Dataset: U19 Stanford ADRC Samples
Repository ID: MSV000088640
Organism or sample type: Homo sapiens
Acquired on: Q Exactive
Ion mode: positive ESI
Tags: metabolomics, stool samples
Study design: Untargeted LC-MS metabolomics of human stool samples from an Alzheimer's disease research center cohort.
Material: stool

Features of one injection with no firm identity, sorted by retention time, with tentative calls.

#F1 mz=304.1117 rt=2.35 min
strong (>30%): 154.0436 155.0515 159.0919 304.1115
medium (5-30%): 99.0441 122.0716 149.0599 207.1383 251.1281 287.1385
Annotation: Best ion formula, uncertain: C15H18N3O2S+.
Peaks:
m/z 304.1115 C15H18N3O2S+ precursor
m/z 159.0919 C10H11N2+
m/z 155.0515 C6H9N3S+•
m/z 154.0436 C6H8N3S+
m/z 149.0599 C9H9O2+
m/z 122.0716 C6H8N3+
m/z 99.0441 C5H7O2+

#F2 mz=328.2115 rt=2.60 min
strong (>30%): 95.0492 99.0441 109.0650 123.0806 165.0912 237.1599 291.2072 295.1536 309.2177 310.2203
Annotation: Best ion formula, uncertain: C17H30NO5+. This spectrum alone may not be enough to confirm it.
Peaks:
m/z 165.0912 C10H13O2+
m/z 123.0806 C8H11O+
m/z 109.0650 C7H9O+
m/z 99.0441 C5H7O2+
m/z 95.0492 C6H7O+

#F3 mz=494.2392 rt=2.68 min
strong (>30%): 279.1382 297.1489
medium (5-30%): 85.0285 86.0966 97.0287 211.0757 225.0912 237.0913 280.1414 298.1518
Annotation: Likely formula C25H32O9 ([M+NH4]+, ion C25H36NO9+).

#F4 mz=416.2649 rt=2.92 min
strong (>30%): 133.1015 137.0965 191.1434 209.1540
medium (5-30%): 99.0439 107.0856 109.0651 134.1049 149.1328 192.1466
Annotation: Best ion formula, uncertain: C21H38NO7+.
Peaks:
m/z 209.1540 C13H21O2+
m/z 191.1434 C13H19O+
m/z 149.1328 C11H17+
m/z 137.0965 C9H13O+
m/z 133.1015 C10H13+
m/z 109.0651 C7H9O+
m/z 107.0856 C8H11+
m/z 99.0439 C5H7O2+

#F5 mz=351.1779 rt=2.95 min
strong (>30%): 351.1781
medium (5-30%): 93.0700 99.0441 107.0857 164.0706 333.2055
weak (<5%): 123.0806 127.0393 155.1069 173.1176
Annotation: Likely formula C17H28O6 ([M+Na]+, ion C17H28NaO6+). A better scan would help confirm this.
Peaks:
m/z 351.1781 C17H28NaO6+ precursor
m/z 173.1176 C9H17O3+
m/z 155.1069 C9H15O2+
m/z 127.0393 C6H7O3+
m/z 123.0806 C8H11O+
m/z 107.0857 C8H11+
m/z 99.0441 C5H7O2+
m/z 93.0700 C7H9+

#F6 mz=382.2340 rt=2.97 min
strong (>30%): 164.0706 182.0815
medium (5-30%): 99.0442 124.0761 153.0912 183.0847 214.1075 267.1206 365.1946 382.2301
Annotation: Best ion formula, uncertain: C19H32N3O5+.
Peaks:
m/z 382.2301 C19H32N3O5+ precursor
m/z 214.1075 C10H16NO4+
m/z 182.0815 C9H12NO3+
m/z 164.0706 C9H10NO2+
m/z 153.0912 C9H13O2+
m/z 124.0761 C7H10NO+
m/z 99.0442 C5H7O2+

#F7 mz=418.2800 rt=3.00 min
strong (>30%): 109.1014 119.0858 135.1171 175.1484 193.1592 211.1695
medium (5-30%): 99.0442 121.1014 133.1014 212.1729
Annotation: Likely formula C21H36O7 ([M+NH4]+, ion C21H40NO7+).
Peaks:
m/z 211.1695 C13H23O2+
m/z 193.1592 C13H21O+
m/z 175.1484 C13H19+
m/z 135.1171 C10H15+
m/z 133.1014 C10H13+
m/z 121.1014 C9H13+
m/z 119.0858 C9H11+
m/z 109.1014 C8H13+
m/z 99.0442 C5H7O2+

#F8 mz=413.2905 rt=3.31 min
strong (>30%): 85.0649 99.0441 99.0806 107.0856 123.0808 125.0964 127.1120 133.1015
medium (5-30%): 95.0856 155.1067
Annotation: Best ion formula, uncertain: C23H41O6+.
Peaks:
m/z 155.1067 C9H15O2+
m/z 133.1015 C10H13+
m/z 127.1120 C8H15O+
m/z 125.0964 C8H13O+
m/z 123.0808 C8H11O+
m/z 107.0856 C8H11+
m/z 99.0806 C6H11O+
m/z 99.0441 C5H7O2+
m/z 95.0856 C7H11+
m/z 85.0649 C5H9O+

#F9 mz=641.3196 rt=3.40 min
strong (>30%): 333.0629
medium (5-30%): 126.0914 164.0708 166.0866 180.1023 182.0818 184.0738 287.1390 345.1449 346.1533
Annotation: Fragments with one fitting formula: 166.0866 C9H12NO2+, 126.0914 C7H12NO+. No formula scored well. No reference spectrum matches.

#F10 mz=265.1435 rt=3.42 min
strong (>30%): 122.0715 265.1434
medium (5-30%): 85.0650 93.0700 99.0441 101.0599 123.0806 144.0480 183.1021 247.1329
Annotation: Likely formula C15H20O4 ([M+H]+, ion C15H21O4+). A better scan would help confirm this.
Peaks:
m/z 265.1434 C15H21O4+ precursor
m/z 247.1329 C15H19O3+ (H2O lost)
m/z 183.1021 C10H15O3+ (C5H6O lost)
m/z 123.0806 C8H11O+
m/z 101.0599 C5H9O2+
m/z 99.0441 C5H7O2+
m/z 93.0700 C7H9+
m/z 85.0650 C5H9O+

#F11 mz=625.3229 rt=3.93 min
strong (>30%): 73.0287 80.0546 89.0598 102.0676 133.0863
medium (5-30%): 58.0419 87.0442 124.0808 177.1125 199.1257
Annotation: Best ion formula, uncertain: C33H45N4O8+. This ion alone may not settle the call.
Peaks:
m/z 87.0442 C4H7O2+
m/z 73.0287 C3H5O2+

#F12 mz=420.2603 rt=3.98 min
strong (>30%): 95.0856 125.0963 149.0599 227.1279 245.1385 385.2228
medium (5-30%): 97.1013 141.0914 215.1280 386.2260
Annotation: Likely formula C20H34O8 ([M+NH4]+, ion C20H38NO8+).
Peaks:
m/z 385.2228 C20H33O7+ (H2O + NH3 lost)
m/z 245.1385 C12H21O5+
m/z 227.1279 C12H19O4+
m/z 215.1280 C11H19O4+
m/z 149.0599 C9H9O2+
m/z 141.0914 C8H13O2+
m/z 125.0963 C8H13O+
m/z 97.1013 C7H13+
m/z 95.0856 C7H11+

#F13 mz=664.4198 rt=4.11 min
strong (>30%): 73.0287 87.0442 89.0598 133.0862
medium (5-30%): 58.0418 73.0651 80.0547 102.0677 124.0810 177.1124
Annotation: Fragments with one fitting formula: 133.0862 C6H13O3+, 89.0598 C4H9O2+, 87.0442 C4H7O2+, 73.0651 C4H9O+, 73.0287 C3H5O2+. No formula scored well. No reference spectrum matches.

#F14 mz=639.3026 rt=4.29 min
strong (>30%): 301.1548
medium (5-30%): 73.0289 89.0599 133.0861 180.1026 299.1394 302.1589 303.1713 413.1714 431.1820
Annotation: Fragments with one fitting formula: 133.0861 C6H13O3+, 89.0599 C4H9O2+, 73.0289 C3H5O2+. No formula scored well. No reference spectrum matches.

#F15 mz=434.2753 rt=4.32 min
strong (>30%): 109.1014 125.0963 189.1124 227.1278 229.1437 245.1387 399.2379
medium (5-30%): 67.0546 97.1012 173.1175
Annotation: Likely formula C21H36O8 ([M+NH4]+, ion C21H40NO8+).
Peaks:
m/z 399.2379 C21H35O7+ (H2O + NH3 lost)
m/z 245.1387 C12H21O5+
m/z 229.1437 C12H21O4+
m/z 227.1278 C12H19O4+
m/z 189.1124 C9H17O4+
m/z 173.1175 C9H17O3+
m/z 125.0963 C8H13O+
m/z 109.1014 C8H13+
m/z 97.1012 C7H13+
m/z 67.0546 C5H7+

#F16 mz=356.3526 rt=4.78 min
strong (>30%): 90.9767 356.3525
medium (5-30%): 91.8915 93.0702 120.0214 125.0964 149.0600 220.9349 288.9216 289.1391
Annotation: Best ion formula, uncertain: C22H46NO2+.

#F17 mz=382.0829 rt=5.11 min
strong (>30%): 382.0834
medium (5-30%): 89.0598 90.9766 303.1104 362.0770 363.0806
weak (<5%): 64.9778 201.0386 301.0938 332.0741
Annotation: Likely celecoxib, Cc1ccc(-c2cc(C(F)(F)F)nn2-c2ccc(S(N)(=O)=O)cc2)cc1 (C17H14F3N3O2S, [M+H]+).
Possible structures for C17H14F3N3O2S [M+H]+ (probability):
0.84 celecoxib, Cc1ccc(-c2cc(C(F)(F)F)nn2-c2ccc(S(N)(=O)=O)cc2)cc1
0.04 Cc1cccc(-c2cc(C(F)(F)F)nn2-c2ccc(S(N)(=O)=O)cc2)c1
0.12 none of these
Peaks:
m/z 382.0834 C17H15F3N3O2S+ precursor
m/z 362.0770 C17H14F2N3O2S+ (HF lost)
m/z 303.1104 C17H14F3N2+ (*c1ccc(-n2nc(C(F)(F)F)cc2-c2ccc(C)cc2)cc1)
m/z 201.0386 C9H10FO2S+

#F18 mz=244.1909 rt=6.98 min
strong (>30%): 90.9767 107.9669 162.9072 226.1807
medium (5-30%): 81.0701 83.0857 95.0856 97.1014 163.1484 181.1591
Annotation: Likely formula C13H25NO3 ([M+H]+, ion C13H26NO3+). Much of the strong signal is not assigned to this ion.
